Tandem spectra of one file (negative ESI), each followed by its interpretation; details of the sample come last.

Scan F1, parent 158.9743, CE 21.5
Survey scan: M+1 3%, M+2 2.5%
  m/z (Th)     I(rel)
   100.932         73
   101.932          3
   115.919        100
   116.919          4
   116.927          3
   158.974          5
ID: Likely inorganic or metal-containing ion. Eluted at 1195 s.

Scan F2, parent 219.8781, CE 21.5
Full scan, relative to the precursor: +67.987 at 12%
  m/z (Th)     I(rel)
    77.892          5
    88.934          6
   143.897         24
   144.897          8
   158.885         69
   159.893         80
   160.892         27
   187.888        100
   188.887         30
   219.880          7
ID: Likely inorganic or metal-containing ion. Eluted at 1195 s.

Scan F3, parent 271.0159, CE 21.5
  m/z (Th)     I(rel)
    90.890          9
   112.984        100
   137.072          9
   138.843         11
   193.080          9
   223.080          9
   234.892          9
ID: Likely inorganic or metal-containing ion. Eluted at 1196 s.

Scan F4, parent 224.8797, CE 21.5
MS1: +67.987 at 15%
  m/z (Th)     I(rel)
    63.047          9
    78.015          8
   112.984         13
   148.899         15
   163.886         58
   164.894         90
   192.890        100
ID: Likely inorganic or metal-containing ion. Eluted at 1196 s.

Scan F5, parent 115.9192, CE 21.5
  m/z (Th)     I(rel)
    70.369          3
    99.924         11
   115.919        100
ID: Likely inorganic or metal-containing ion. This scan alone may not settle the call. Eluted at 1197 s.

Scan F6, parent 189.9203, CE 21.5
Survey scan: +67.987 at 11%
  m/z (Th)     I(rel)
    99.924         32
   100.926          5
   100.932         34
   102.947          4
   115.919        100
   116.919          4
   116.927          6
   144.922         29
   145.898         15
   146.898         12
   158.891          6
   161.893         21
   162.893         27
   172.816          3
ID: Likely inorganic or metal-containing ion. Eluted at 1197 s.

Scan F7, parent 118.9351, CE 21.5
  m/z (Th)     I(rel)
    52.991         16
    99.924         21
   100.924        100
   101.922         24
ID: Likely inorganic or metal-containing ion. This scan alone may not settle the call. The spectrum may be mixed. Eluted at 1197 s.

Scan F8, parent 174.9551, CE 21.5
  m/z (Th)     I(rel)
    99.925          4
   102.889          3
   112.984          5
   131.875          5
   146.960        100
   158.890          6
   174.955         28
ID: Likely inorganic or metal-containing ion. Eluted at 1197 s.

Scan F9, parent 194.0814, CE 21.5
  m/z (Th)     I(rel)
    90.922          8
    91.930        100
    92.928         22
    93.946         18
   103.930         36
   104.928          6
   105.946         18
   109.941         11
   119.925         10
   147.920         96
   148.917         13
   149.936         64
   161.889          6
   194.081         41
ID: Likely inorganic or metal-containing ion. The spectrum may be mixed. Eluted at 1198 s.

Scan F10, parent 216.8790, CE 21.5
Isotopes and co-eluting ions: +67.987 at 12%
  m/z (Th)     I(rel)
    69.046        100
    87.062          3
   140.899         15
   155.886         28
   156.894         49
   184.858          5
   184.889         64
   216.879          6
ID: Likely inorganic or metal-containing ion. Eluted at 1198 s.

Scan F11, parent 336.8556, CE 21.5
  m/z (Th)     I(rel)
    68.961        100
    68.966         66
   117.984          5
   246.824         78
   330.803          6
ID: Likely inorganic or metal-containing ion. Eluted at 1199 s.

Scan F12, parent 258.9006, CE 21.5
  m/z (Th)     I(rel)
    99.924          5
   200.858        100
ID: Likely inorganic or metal-containing ion. Eluted at 1199 s.

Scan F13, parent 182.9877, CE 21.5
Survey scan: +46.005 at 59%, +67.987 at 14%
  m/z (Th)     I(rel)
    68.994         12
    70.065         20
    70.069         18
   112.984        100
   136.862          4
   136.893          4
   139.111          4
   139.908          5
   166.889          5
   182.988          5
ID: Likely inorganic or metal-containing ion. This scan alone may not settle the call. Eluted at 1200 s.

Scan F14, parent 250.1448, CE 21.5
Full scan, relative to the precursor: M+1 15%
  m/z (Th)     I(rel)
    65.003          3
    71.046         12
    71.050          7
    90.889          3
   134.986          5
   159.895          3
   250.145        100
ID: Likely inorganic or metal-containing ion. This scan alone may not settle the call. Eluted at 1200 s.

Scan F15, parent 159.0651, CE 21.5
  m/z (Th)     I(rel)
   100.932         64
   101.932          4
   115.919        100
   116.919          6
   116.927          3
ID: Likely inorganic or metal-containing ion. The spectrum may be mixed. Eluted at 1200 s.

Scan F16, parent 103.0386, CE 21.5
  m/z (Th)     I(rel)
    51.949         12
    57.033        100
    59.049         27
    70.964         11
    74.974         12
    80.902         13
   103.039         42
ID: Precursor loses CO2 to 59.049, CH2O2 to 57.033. Eluted at 1200 s.

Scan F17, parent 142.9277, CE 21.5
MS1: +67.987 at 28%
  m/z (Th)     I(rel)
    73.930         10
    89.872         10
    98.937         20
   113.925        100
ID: Likely inorganic or metal-containing ion. Eluted at 1201 s.

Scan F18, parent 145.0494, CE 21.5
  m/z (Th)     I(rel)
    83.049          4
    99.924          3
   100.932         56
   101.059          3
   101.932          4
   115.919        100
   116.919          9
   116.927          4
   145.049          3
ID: Likely inorganic or metal-containing ion. The spectrum may be mixed. Eluted at 1201 s.

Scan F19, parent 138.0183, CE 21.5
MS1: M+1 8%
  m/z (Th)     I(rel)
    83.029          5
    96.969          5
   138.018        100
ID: Likely inorganic or metal-containing ion. This scan alone may not settle the call. Eluted at 1201 s.

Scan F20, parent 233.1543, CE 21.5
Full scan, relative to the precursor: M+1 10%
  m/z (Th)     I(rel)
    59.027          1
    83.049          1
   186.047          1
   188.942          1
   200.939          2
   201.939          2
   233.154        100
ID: Likely inorganic or metal-containing ion. This scan alone may not settle the call. Eluted at 1201 s.

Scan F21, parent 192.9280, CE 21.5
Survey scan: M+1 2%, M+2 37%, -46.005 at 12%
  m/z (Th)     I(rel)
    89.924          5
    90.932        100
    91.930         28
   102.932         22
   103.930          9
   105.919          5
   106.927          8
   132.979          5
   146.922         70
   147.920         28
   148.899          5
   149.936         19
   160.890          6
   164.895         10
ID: Likely inorganic or metal-containing ion. Eluted at 1202 s.

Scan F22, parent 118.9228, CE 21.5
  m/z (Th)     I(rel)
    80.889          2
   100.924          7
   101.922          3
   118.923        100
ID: Likely inorganic or metal-containing ion. This scan alone may not settle the call. Eluted at 1203 s.

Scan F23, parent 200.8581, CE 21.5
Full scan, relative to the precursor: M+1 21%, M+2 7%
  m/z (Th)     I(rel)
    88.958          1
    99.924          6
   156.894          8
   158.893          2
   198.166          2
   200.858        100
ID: Likely inorganic or metal-containing ion. Eluted at 1203 s.

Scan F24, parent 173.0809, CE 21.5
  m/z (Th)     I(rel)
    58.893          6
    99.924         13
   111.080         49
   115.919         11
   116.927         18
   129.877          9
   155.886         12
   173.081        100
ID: Likely inorganic or metal-containing ion. This scan alone may not settle the call. Eluted at 1203 s.

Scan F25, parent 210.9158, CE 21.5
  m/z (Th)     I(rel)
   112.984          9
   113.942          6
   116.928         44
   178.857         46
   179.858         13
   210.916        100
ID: Likely inorganic or metal-containing ion. Eluted at 1204 s.

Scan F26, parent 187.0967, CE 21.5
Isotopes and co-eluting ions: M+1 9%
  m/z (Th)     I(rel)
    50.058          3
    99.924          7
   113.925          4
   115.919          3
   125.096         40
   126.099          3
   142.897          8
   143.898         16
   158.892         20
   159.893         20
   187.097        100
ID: Likely inorganic or metal-containing ion. This scan alone may not settle the call. Eluted at 1205 s.

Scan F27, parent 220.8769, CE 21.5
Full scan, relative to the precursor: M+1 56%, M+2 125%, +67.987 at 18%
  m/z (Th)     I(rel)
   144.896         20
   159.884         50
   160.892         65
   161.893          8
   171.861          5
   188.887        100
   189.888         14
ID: Likely inorganic or metal-containing ion. Eluted at 1206 s.

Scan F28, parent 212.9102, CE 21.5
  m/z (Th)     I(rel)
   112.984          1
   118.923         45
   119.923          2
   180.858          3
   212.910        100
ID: Likely inorganic or metal-containing ion. Eluted at 1207 s.

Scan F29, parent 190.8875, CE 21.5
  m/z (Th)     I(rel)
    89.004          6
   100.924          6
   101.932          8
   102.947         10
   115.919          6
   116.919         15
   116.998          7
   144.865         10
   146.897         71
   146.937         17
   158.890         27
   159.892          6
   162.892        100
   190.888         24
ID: Likely inorganic or metal-containing ion. The spectrum may be mixed. Eluted at 1208 s.

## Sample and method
Source: Solanum lycopersicum
Instrument: Thermo Q Exactive Plus Orbitrap
Material: roots
Extract: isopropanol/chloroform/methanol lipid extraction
Method: C30 reversed phase, negative mode
Strain: Moneymaker
Treatment: hypoxia (48 h waterlogging)
Project: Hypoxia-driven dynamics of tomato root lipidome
